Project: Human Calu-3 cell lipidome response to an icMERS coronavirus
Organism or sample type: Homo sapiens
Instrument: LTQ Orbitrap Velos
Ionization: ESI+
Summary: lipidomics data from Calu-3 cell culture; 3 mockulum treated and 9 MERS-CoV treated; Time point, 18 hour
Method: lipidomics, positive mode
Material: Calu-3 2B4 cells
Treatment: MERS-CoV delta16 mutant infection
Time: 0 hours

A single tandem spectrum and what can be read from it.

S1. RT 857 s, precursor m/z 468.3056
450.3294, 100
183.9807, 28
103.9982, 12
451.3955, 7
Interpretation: Composition C22H47NO7P+; not identified further. This scan alone may not settle the call. Much of the strong signal is not assigned to this ion.
